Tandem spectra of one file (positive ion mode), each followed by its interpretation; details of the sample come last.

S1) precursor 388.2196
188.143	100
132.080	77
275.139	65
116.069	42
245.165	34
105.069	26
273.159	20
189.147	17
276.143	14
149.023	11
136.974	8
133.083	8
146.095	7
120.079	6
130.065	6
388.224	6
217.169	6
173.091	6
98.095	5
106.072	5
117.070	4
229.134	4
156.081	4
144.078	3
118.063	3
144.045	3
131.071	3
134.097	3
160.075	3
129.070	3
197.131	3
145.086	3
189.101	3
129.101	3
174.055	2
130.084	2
C21H30N3O4+; most likely C21H29N3O4 as [M+H]+. No structure assigned. RT 5.7 min.
Fragment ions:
  388.224 = C21H30N3O4+ (precursor)
  273.159 = C16H21N2O2+
  245.165 = C15H21N2O+
  229.134 = C14H17N2O+
  217.169 = C14H21N2+
  188.143 = C13H18N+
  173.091 = C7H13N2O3+
  149.023 = C8H5O3+
  146.095 = C10H12N+
  132.080 = C9H10N+
  130.065 = C9H8N+
  117.070 = C9H9+
  116.069 = C5H10NO2+
  105.069 = C8H9+
  98.095 = C6H12N+

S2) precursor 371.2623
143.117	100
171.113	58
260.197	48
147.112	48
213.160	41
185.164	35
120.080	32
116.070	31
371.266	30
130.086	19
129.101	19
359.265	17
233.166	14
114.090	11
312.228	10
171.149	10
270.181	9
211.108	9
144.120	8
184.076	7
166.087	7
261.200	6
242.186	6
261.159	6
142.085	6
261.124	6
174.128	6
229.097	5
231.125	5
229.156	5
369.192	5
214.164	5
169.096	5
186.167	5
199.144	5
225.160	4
Best ion formula, uncertain: C23H35N2O2+. This scan alone may not settle the call. RT 5.8 min.
Fragment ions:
  371.266 = C23H35N2O2+ (precursor)
  312.228 = C21H30NO+ loss of C2H5NO
  270.181 = C18H24NO+
  260.197 = C17H26NO+
  242.186 = C17H24N+
  233.166 = C14H21N2O+
  229.156 = C16H21O+
  229.097 = C13H13N2O2+
  213.160 = C11H21N2O2+
  211.108 = C15H15O+
  199.144 = C10H19N2O2+
  185.164 = C10H21N2O+
  184.076 = C12H10NO+
  174.128 = C12H16N+
  171.149 = C9H19N2O+
  171.113 = C8H15N2O2+
  169.096 = C8H13N2O2+
  166.087 = C9H12NO2+
  147.112 = C6H15N2O2+
  143.117 = C7H15N2O+
  142.085 = C7H12NO2+
  130.086 = C6H12NO2+
  129.101 = C6H13N2O+
  116.070 = C5H10NO2+
  114.090 = C6H12NO+

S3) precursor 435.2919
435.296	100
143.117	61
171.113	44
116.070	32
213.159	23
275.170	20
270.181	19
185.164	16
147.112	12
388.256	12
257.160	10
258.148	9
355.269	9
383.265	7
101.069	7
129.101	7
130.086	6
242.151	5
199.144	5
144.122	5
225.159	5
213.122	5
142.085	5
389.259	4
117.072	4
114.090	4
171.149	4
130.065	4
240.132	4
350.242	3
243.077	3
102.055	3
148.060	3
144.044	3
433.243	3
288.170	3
Fragments with one fitting formula: 116.070 C5H10NO2+, 102.055 C4H8NO2+, 101.069 C4H9N2O+. No formula scored well. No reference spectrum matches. RT 5.9 min.

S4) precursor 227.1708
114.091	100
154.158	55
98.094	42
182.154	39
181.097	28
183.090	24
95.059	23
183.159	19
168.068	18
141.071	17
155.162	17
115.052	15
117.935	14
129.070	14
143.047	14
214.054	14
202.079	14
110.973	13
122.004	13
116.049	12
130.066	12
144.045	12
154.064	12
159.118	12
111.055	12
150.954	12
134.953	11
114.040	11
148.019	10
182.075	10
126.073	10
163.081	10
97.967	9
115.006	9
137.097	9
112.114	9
The ion at 114.091 would be the monomer if this is a proton-bound dimer. Fragments with one fitting formula: 154.158 C10H20N+, 98.094 C6H12N+. No formula scored well. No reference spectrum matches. RT 5.9 min.

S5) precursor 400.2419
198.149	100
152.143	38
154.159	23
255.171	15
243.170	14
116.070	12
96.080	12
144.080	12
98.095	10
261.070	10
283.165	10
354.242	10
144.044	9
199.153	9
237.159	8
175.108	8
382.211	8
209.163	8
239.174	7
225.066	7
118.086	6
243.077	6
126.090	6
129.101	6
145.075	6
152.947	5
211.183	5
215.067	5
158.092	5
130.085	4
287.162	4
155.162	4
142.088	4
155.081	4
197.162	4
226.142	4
Tentative formulas, best first: C19H34N3O6+, score 0.72. If right, neutral C19H33N3O6, [M+H]+. Assuming C19H34N3O6+: assigned ions: 283.165 C14H23N2O4+, 239.174 C13H23N2O2+, 237.159 C13H21N2O2+, 209.163 C12H21N2O+, 198.149 C11H20NO2+, 175.108 C7H15N2O3+, 158.092 C6H12N3O2+, 154.159 C10H20N+, 152.143 C10H18N+, 145.075 C9H9N2+, 144.080 C10H10N+, 144.044 C9H6NO+, 130.085 C6H12NO2+, 129.101 C6H13N2O+, 126.090 C7H12NO+, 118.086 C5H12NO2+, 116.070 C5H10NO2+, 98.095 C6H12N+, 96.080 C6H10N+. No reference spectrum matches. RT 6.0 min.

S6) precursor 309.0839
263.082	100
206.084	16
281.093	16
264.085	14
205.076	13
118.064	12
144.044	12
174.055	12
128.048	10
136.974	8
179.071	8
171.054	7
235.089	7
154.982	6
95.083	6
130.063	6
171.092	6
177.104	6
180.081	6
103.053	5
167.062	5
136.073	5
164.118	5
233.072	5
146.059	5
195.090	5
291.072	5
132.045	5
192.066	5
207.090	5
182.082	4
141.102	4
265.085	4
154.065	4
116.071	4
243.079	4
Best ion formula, uncertain: C17H13N2O4+. RT 6.1 min.
Ranked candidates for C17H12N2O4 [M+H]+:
  Flazin, O=C(O)c1cc2c([nH]c3ccccc32)c(-c2ccc(CO)o2)n1, p=47%
  other, p=53%
Fragment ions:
  291.072 = C17H11N2O3+ loss of H2O
  281.093 = C16H13N2O3+ loss of CO
  263.082 = C16H11N2O2+ loss of CH2O2
  233.072 = C15H9N2O+ loss of C2H4O3
  205.076 = C14H9N2+
  195.090 = C13H11N2+
  180.081 = C13H10N+
  174.055 = C10H8NO2+
  171.054 = C10H7N2O+
  154.065 = C11H8N+
  146.059 = C9H8NO+
  144.044 = C9H6NO+
  132.045 = C8H6NO+
  130.063 = C9H8N+
  128.048 = C9H6N+
  118.064 = C8H8N+
  103.053 = C8H7+

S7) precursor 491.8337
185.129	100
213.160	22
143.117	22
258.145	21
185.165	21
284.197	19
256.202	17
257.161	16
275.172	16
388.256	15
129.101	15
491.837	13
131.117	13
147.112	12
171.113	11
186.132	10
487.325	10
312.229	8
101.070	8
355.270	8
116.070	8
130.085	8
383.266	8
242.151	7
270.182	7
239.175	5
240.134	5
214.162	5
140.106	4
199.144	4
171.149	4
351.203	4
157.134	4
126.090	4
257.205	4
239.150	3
Fragments with one fitting formula: 116.070 C5H10NO2+, 101.070 C4H9N2O+. No formula scored well. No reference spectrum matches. RT 6.1 min.

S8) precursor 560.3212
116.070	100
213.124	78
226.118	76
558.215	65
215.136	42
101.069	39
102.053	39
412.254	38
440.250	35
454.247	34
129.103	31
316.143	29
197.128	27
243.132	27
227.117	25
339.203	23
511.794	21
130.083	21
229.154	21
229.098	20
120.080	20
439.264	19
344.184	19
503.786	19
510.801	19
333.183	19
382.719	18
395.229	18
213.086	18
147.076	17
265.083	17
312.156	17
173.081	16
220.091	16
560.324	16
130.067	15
Fragments with one fitting formula: 116.070 C5H10NO2+, 102.053 C4H8NO2+, 101.069 C4H9N2O+. No formula scored well. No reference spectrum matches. RT 6.1 min.

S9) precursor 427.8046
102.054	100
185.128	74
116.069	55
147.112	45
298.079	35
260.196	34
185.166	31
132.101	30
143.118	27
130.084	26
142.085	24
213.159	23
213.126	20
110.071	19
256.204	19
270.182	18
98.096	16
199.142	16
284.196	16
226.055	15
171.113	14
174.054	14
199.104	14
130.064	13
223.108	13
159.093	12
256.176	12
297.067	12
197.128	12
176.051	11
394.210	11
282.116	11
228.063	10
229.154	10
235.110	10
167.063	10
Fragments with one fitting formula: 116.069 C5H10NO2+, 102.054 C4H8NO2+, 98.096 C6H12N+. No formula scored well. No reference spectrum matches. RT 6.2 min.

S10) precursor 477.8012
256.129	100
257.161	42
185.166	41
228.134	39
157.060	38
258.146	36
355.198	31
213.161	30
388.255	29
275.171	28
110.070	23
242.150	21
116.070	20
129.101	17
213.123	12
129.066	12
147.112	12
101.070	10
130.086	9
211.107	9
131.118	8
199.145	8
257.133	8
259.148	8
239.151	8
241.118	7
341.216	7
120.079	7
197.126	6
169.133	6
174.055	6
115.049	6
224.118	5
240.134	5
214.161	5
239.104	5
Fragments with one fitting formula: 116.070 C5H10NO2+, 101.070 C4H9N2O+. No formula scored well. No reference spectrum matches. RT 6.3 min.

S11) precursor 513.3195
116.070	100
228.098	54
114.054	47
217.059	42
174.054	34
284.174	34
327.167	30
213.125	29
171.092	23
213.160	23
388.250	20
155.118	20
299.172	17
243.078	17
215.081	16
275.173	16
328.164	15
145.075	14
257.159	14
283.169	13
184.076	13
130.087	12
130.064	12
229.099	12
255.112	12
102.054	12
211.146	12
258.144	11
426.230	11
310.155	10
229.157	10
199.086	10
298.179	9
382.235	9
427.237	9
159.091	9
Fragments with one fitting formula: 116.070 C5H10NO2+, 102.054 C4H8NO2+. No formula scored well. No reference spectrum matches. RT 6.3 min.

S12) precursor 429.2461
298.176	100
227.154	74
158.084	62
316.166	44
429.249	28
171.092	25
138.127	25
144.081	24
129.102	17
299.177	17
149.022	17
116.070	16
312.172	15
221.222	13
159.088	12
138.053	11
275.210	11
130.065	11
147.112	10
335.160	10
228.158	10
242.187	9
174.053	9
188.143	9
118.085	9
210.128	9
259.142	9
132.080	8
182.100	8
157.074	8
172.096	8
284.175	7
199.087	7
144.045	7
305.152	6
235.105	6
C23H33N4O4+; most likely C23H32N4O4 as [M+H]+. No structure assigned. RT 6.3 min.
Fragment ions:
  429.249 = C23H33N4O4+ (precursor)
  312.172 = C18H22N3O2+
  305.152 = C21H21O2+
  299.177 = C18H23N2O2+
  284.175 = C17H22N3O+
  275.210 = C17H27N2O+
  259.142 = C15H19N2O2+
  235.105 = C12H15N2O3+
  227.154 = C15H19N2+
  210.128 = C15H16N+
  199.087 = C12H11N2O+
  188.143 = C13H18N+
  171.092 = C11H11N2+
  157.074 = C10H9N2+
  149.022 = C8H5O3+
  147.112 = C6H15N2O2+
  144.081 = C10H10N+
  144.045 = C9H6NO+
  138.127 = C9H16N+
  132.080 = C9H10N+
  130.065 = C9H8N+
  129.102 = C6H13N2O+
  118.085 = C5H12NO2+
  116.070 = C5H10NO2+

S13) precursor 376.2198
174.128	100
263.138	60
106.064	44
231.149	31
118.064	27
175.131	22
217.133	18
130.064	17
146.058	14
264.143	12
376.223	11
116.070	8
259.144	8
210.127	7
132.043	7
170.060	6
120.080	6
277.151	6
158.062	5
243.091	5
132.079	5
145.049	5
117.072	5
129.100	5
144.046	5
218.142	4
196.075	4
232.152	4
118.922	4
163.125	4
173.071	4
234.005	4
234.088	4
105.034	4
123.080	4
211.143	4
Fragments with one fitting formula: 116.070 C5H10NO2+. Tentative formulas, best first: C20H30N3O4+, score 0.16. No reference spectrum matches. RT 6.3 min.

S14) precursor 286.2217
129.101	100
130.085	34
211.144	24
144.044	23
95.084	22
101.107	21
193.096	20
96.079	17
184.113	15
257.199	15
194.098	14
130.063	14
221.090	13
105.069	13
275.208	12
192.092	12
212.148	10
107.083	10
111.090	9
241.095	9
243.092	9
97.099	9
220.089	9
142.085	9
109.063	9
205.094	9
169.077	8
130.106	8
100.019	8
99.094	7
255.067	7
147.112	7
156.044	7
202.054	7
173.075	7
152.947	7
Fragments with one fitting formula: 101.107 C5H13N2+, 97.099 C7H13+. Tentative formulas, best first: C13H28N5O2+, score 0.09. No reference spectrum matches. RT 6.4 min.

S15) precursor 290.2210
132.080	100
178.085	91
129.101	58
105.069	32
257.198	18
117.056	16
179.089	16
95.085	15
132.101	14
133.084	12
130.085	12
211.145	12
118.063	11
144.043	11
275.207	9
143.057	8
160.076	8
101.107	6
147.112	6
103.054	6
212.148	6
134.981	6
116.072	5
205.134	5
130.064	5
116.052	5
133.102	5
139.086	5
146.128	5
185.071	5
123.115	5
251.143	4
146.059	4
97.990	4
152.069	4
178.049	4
Fragments with one fitting formula: 103.054 C8H7+, 101.107 C5H13N2+. No formula scored well. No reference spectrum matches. RT 6.4 min.

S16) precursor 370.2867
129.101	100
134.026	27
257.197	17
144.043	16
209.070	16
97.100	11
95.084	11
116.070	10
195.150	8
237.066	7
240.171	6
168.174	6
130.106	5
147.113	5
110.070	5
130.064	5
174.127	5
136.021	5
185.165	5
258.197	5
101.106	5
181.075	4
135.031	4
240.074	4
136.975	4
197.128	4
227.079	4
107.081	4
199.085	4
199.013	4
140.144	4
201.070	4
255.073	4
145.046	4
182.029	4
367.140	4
Fragments with one fitting formula: 168.174 C11H22N+, 116.070 C5H10NO2+, 97.100 C7H13+. No formula scored well. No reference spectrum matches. RT 6.5 min.

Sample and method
Organism or sample type: Photorhabdus or Xenorhabdus
Mass spectrometer: impact
Preparation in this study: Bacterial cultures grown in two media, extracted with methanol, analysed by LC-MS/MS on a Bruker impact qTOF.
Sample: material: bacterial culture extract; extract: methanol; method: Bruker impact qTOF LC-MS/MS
Title: PhotoXeno Thai screen
Tags: Thailand, Bacteria, Xenorhabdus, Photorhabdus
